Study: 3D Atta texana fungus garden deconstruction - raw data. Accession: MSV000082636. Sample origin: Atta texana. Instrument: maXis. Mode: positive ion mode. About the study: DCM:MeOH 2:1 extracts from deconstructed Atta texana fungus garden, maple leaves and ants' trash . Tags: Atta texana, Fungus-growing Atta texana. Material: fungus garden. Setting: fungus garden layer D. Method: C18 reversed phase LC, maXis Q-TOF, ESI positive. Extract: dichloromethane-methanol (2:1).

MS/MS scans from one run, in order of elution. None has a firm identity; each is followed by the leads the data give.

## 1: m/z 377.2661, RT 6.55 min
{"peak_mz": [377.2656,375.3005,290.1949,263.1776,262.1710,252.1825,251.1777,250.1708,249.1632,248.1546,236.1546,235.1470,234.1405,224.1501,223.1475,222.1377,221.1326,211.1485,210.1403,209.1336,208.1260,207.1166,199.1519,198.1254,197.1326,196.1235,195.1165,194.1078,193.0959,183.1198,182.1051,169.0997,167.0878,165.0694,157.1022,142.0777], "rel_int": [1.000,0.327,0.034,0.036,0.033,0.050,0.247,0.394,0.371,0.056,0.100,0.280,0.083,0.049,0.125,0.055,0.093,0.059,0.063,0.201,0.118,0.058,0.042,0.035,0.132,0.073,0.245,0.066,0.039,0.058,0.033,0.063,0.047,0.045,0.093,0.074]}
Ion formula probably C21H38NaO4+. Another ion of the same compound would help confirm this. Much of the strong signal is not assigned to this ion.

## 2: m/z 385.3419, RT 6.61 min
{"peak_mz": [385.3432,340.3041,324.3288,312.2399,311.3072,310.3099,294.2777,293.2882,293.2063,292.2985,283.3226,282.3179,270.3029,269.3033,268.2999,229.2033,201.1608,187.1103,171.1085,163.0764,159.1194,155.0865,147.1169,137.1341,135.1147,128.1476,125.1323,123.1162,121.1037,111.1205,109.1034,107.0865,103.0473,97.1029,96.0809,95.0854], "rel_int": [0.162,0.042,0.028,0.031,0.158,0.450,0.044,0.069,0.039,0.332,0.038,0.104,0.045,0.071,1.000,0.032,0.038,0.052,0.033,0.036,0.064,0.031,0.044,0.065,0.041,0.045,0.047,0.114,0.124,0.041,0.028,0.137,0.055,0.056,0.029,0.053], "ann": ["C22H45N2O3+ precursor","","","","","C20H40NO+ (loss of C2H5NO2)","C19H36NO+ (loss of C3H9NO2)","","","C20H38N+ (loss of C2H7NO3)","","","","","C18H38N+ (loss of C4H7NO3)","","","","","","","","","","","","C9H17+","C9H15+","","","","","","","","C7H11+"]}
Ion formula probably C22H45N2O3+. A better scan would help confirm this. (p = 0.79)

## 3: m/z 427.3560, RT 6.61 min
{"peak_mz": [427.3559,410.3565,409.3495,287.1998,269.1950,217.1954,217.1597,201.1674,201.1274,191.1798,191.1062,189.1632,187.1479,183.1156,177.1598,175.1489,175.1102,173.0948,171.1172,165.0187,163.1480,161.1315,159.1171,157.1023,149.1302,149.0961,147.1169,147.0785,145.1008,135.1185,133.0994,123.1174,121.1015,109.1004,107.0864,95.0865], "rel_int": [1.000,0.288,0.558,0.293,0.242,0.207,0.226,0.247,0.256,0.271,0.505,0.443,0.252,0.214,0.375,0.408,0.468,0.403,0.220,0.322,0.417,0.867,0.591,0.271,0.380,0.230,0.595,0.216,0.242,0.334,0.373,0.234,0.344,0.466,0.386,0.333], "ann": ["C29H47O2+ precursor","","","C19H27O2+ (loss of C10H20)","","C16H25+","","","C14H17O+","C14H23+","C12H15O2+","C14H21+","C14H19+","","","C13H19+","","","C13H15+","","C12H19+","C12H17+","C12H15+","","","C10H13O+","","","","","","C9H15+","","C8H13+","C8H11+",""]}
Composition C29H47O2+; not identified further. A better scan would help confirm this. (p = 0.97).
Possible structures for C29H46O2 [M+H]+ (probability): CC(=O)OC1CCC2(C)C(=CCC3C2CCC2(C)C(=C(C)CCCC(C)C)CCC32)C1, p=0.10; CC(=O)OC1CCC2(C)C(=CCC3C2CCC2(C)C(C(C)C=CCC(C)C)CCC32)C1, p=0.05; 7-Oxostigmasterol, CCC(C=CC(C)C1CCC2C3C(=O)C=C4CC(O)CCC4(C)C3CCC12C)C(C)C, p=0.05; C=C(CCC(C)C1CCC2C3C(=O)C=C4CC(O)CCC4(C)C3CCC12C)C(C)CC, p=0.03; other, p=0.77

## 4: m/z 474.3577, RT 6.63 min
{"peak_mz": [471.3411,471.3076,457.3462,456.3433,427.3538,383.3286,275.2718,243.1710,231.1755,219.1708,207.1736,205.1610,201.1641,201.1274,199.1481,197.1300,189.1631,189.1255,185.1321,177.1634,173.1317,163.1480,161.1332,161.0971,153.0540,149.1329,147.1161,145.1012,137.0594,135.1165,133.1016,123.1154,121.1027,109.1014,107.0852,95.0858], "rel_int": [0.230,0.203,0.406,1.000,0.379,0.189,0.319,0.201,0.190,0.196,0.172,0.295,0.348,0.205,0.212,0.203,0.369,0.223,0.232,0.312,0.205,0.467,0.253,0.293,0.342,0.387,0.547,0.193,0.402,0.580,0.323,0.261,0.312,0.314,0.271,0.214], "ann": ["","","","","","C27H43O+ (loss of C2H5NO3)","C20H35+ (loss of C9H13NO4)","","","","C14H23O+","","C15H21+","C14H17O+","C15H19+","","C14H21+","","C14H17+","C13H21+","C13H17+","C12H19+","C12H17+","","C8H9O3+","C11H17+","","","C8H9O2+","","","","","C8H13+","C8H11+","C7H11+"]}
Composition C29H48NO4+; not identified further. (p = 0.94)

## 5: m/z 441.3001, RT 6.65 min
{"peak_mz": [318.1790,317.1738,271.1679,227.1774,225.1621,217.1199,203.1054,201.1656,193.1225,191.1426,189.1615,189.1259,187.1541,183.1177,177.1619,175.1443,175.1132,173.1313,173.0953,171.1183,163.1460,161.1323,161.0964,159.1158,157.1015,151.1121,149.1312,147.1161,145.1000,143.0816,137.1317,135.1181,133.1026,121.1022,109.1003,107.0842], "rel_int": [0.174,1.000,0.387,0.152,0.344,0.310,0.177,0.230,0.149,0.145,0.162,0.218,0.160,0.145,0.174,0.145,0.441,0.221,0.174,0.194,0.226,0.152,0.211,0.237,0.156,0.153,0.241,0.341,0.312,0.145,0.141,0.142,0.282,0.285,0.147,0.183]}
Likely formula C28H40O4 ([M+H]+, ion C28H41O4+).

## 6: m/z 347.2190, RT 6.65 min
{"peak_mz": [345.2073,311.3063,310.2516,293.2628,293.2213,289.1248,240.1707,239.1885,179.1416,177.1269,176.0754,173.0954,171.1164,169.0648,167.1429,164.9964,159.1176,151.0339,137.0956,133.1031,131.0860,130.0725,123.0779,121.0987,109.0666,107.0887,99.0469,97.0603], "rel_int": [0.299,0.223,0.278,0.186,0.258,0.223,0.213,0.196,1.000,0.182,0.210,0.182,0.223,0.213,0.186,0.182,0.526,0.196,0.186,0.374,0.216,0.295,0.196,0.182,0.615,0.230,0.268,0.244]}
Composition C19H32NaO4+; not identified further. Another ion of the same compound would help confirm this.

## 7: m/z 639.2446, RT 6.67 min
{"peak_mz": [639.2425,637.4560,637.4017,636.4495,622.2410,621.2341,604.2500,593.2429,590.2101,589.2059,581.2271,580.2263,579.2295,563.2230,562.2215,561.2091,545.2242,535.2325,534.2150,533.2026,515.2136,501.2239,497.2043,471.2133,462.2104,461.1983,453.3312,447.1852,439.3575,427.3598,211.1305,187.1517,179.1085,179.0677,119.0848,109.0643], "rel_int": [1.000,0.058,0.100,0.041,0.169,0.404,0.046,0.045,0.068,0.275,0.057,0.084,0.086,0.086,0.123,0.227,0.054,0.065,0.100,0.041,0.046,0.047,0.039,0.040,0.047,0.038,0.068,0.053,0.068,0.039,0.053,0.070,0.048,0.046,0.039,0.040], "ann": ["C35H35N4O8+ precursor","","","","C35H34N4O7+•","C35H33N4O7+ (loss of H2O)","","","","C34H29N4O6+ (loss of CH6O2)","C34H33N2O7+ (loss of CH2N2O)","","","","","C30H31N3O8+•","","","C33H30N2O5+•","C28H29N4O7+ (loss of C7H6O)","","","","","","","","","","","C10H17N3O2+•","","","","C9H11+","C7H9O+"]}
Ion formula probably C35H35N4O8+. (p = 0.88)

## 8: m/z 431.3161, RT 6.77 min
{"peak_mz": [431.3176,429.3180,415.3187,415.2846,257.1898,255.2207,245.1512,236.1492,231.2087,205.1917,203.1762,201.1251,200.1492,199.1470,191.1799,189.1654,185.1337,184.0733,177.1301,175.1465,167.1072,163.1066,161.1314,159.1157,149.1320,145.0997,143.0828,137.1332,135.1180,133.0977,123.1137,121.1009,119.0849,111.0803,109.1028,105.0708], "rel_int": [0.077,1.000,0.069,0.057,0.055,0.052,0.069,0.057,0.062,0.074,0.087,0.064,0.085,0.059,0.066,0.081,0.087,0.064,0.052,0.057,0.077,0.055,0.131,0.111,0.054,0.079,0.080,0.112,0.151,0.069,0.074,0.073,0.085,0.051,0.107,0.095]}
Ion formula probably C27H43O4+. A better scan would help confirm this. Much of the strong signal is not assigned to this ion.

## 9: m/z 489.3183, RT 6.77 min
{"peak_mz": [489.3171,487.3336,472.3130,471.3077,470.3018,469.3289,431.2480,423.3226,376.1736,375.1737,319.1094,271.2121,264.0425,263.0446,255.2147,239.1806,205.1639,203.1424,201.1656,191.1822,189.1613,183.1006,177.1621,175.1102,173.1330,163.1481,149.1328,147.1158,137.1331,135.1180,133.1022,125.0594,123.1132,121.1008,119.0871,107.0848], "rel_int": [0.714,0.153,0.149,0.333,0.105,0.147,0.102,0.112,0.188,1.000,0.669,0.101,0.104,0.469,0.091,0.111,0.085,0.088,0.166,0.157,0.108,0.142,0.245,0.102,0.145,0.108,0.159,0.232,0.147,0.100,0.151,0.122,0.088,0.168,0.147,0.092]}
Precursor loses H2O to 471.3077. By mass alone: 173.1330 C13H17+, 163.1481 C12H19+, 149.1328 C11H17+, 137.1331 C10H17+, 107.0848 C8H11+.

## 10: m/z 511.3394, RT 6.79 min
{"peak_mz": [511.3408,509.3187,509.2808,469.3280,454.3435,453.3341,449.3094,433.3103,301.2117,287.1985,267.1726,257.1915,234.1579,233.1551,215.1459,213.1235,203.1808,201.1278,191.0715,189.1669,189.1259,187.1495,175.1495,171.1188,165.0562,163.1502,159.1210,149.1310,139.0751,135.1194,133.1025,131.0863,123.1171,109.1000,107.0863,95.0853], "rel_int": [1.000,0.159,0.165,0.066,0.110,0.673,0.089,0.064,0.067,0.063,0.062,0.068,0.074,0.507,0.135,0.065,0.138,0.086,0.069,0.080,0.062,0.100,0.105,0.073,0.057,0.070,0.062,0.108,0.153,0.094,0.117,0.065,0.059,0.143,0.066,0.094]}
Ion formula probably C30H48NaO5+.

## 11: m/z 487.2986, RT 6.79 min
{"peak_mz": [485.3619,469.3250,441.3358,431.2319,376.1742,375.1705,320.1129,319.1094,281.0531,264.0482,263.0462,261.2615,231.1788,217.1588,203.1073,201.1675,191.1796,189.1679,189.0912,187.1470,185.1309,177.1634,175.1492,173.1359,161.0973,159.1169,153.0889,149.1305,147.1162,145.0956,135.0802,133.0992,131.0842,121.1022,119.0842,109.1006], "rel_int": [0.064,0.069,0.118,0.116,0.146,1.000,0.161,0.683,0.057,0.076,0.491,0.086,0.069,0.066,0.064,0.057,0.108,0.117,0.068,0.123,0.090,0.060,0.093,0.060,0.107,0.066,0.081,0.069,0.104,0.068,0.080,0.079,0.088,0.106,0.059,0.148], "ann": ["","","","","","C21H28O4P+ (loss of C8H16)","","C17H20O4P+ (loss of C12H24)","","","C13H12O4P+","","","C15H21O+","","","C14H23+","","","C14H19+","","C13H21+","","","","C12H15+","","","","","C9H11O+","","","","","C8H13+"]}
Likely formula C29H43O4P ([M+H]+, ion C29H44O4P+). A better scan would help confirm this. (p = 0.76).
Possible structures for C29H43O4P [M+H]+ (probability): CC(C)(C)c1cc2c(c(C(C)(C)C)c1)OP(=O)(O)Oc1c(cc(C(C)(C)C)cc1C(C)(C)C)C2, p=0.16; other, p=0.84

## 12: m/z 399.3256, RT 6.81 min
{"peak_mz": [399.3219,397.3096,217.1951,207.1381,203.1780,201.1617,195.1370,192.1829,191.1792,191.1436,189.1639,189.1252,187.1481,181.1221,177.1629,177.1270,175.1480,173.1327,163.1492,163.1118,161.1319,159.1173,149.1330,147.1170,145.1022,137.1323,135.1177,134.1036,133.1003,123.1149,121.1017,119.0855,109.1009,107.0870,105.0688,95.0868], "rel_int": [0.183,0.235,0.193,0.247,0.320,0.138,0.372,0.102,0.741,0.119,0.224,0.129,0.124,0.147,0.161,0.547,0.298,0.141,0.284,0.086,0.327,0.242,0.562,0.391,0.131,0.102,1.000,0.097,0.326,0.149,0.563,0.297,0.279,0.241,0.225,0.354], "ann": ["C27H43O2+ precursor","","C16H25+ (loss of C11H18O2)","C13H19O2+ (loss of C14H24)","","","C12H19O2+","","C14H23+","C13H19O+","C14H21+","","C14H19+","C11H17O2+","C13H21+","C12H17O+","C13H19+","C13H17+","","C11H15O+","C12H17+","C12H15+","C11H17+","","","C10H17+","","","","","","C9H11+","C8H13+","","",""]}
Ion formula probably C27H43O2+. (p = 0.82)

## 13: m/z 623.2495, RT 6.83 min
{"peak_mz": [623.2484,607.2437,606.2416,605.2380,595.2538,574.2153,573.2123,564.2375,563.2274,558.0173,555.2001,547.2245,546.2214,545.2180,541.0082,540.0067,536.2400,535.2342,530.2264,529.2219,518.2238,517.2226,500.2111,499.2130,491.2115,490.1992,477.9879,475.9919,473.1982,455.9885,453.3333,415.9712,413.9769,393.9718,351.9608,331.9516], "rel_int": [0.707,0.087,0.305,0.796,0.076,0.220,0.492,0.123,0.082,0.234,0.082,0.091,0.354,1.000,0.092,0.647,0.069,0.093,0.068,0.225,0.088,0.170,0.069,0.200,0.067,0.060,0.252,0.190,0.086,0.151,0.058,0.115,0.110,0.172,0.061,0.098], "ann": ["C35H35N4O7+ precursor","","","C35H33N4O6+ (loss of H2O)","C34H35N4O6+ (loss of CO)","","C34H29N4O5+ (loss of CH6O2)","","C33H31N4O5+ (loss of C2H4O2)","","","","","C33H29N4O4+ (loss of C2H6O3)","","","","C32H31N4O4+ (loss of C3H4O3)","","","","","","","","","","","","","","","","","",""]}
Likely formula C35H34N4O7 ([M+H]+, ion C35H35N4O7+). (p = 0.79)

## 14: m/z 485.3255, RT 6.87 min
{"peak_mz": [485.3234,470.3381,469.3312,441.3351,440.3226,439.3192,421.3062,412.3309,411.3245,393.3100,383.3305,375.1747,370.3168,369.3136,368.3119,367.2971,351.3016,339.2644,319.1087,301.1786,299.2372,233.1899,199.1458,194.1282,193.1220,191.1791,187.1502,173.1329,165.1275,161.1319,161.0964,149.1334,147.1151,137.1331,123.1155,121.1000], "rel_int": [0.491,0.064,0.203,0.062,0.357,1.000,0.053,0.120,0.412,0.067,0.110,0.045,0.114,0.403,0.046,0.097,0.063,0.055,0.050,0.089,0.087,0.048,0.047,0.087,0.544,0.054,0.063,0.060,0.160,0.053,0.069,0.049,0.067,0.102,0.073,0.073], "ann": ["C30H45O5+ precursor","","","C29H45O3+ (loss of CO2)","","C29H43O3+ (loss of CH2O2)","","","C28H43O2+ (loss of C2H2O3)","","C27H43O+ (loss of C3H2O4)","","","C26H41O+ (loss of C4H4O4)","","","","","","C19H25O3+ (loss of C11H20O2)","C21H31O+ (loss of C9H14O4)","C16H25O+","","","C12H17O2+","C14H23+","","C13H17+","C11H17O+","C12H17+","C11H13O+","","","C10H17+","",""]}
Likely formula C30H44O5 ([M+H]+, ion C30H45O5+). (p = 0.89).
Possible structures for C30H44O5 [M+H]+ (probability): CC1(C(=O)O)CCC2(C)CCC3(C)C(=CC(=O)C4C5(C)CCCC(C)(C(=O)O)C5CCC43C)C2C1, p=0.10; C=C(C)C1CCC2(C(=O)O)CCC3(C)C(CCC4C5(C)CC(=O)OC(=O)C(C)(C)C5CCC43C)C12, p=0.06; other, p=0.84

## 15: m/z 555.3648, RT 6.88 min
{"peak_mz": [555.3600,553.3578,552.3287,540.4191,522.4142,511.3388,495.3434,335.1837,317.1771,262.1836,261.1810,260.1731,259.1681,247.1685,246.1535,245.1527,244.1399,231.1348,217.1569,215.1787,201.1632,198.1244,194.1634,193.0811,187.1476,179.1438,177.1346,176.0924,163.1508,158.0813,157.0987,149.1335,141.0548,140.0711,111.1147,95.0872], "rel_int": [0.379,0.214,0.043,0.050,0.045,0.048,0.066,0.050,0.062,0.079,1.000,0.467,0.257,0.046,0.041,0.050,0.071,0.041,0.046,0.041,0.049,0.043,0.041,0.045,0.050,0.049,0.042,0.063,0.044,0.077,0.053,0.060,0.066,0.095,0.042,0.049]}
By mass alone: 158.0813 C7H12NO3+, 141.0548 C7H9O3+, 140.0711 C7H10NO2+.

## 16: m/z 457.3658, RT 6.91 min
{"peak_mz": [457.3622,439.3559,340.2808,235.1732,233.1901,220.1764,219.1736,217.1923,215.1769,205.1564,203.1796,201.1642,201.1304,191.1802,189.1642,187.1436,179.1091,177.1627,177.1260,175.1498,173.1306,165.0898,161.1332,161.0968,159.1185,149.1336,147.1169,145.1018,135.1158,133.1002,123.1157,121.0997,119.0874,109.1007,107.0863,95.0868], "rel_int": [0.068,0.089,0.071,0.057,0.138,0.125,1.000,0.052,0.093,0.068,0.103,0.077,0.092,0.081,0.127,0.059,0.054,0.412,0.055,0.197,0.067,0.067,0.180,0.052,0.073,0.123,0.103,0.064,0.093,0.097,0.090,0.074,0.083,0.099,0.067,0.060], "ann": ["C30H49O3+ precursor","C30H47O2+ (loss of H2O)","","","C16H25O+","","C15H23O+","","","","C15H23+","C15H21+","","C14H23+","C14H21+","","","C13H21+","","","","","C12H17+","C11H13O+","","","","","","","","","","C8H13+","C8H11+",""]}
Composition C30H49O3+; not identified further. A better scan would help confirm this. (p = 0.98)
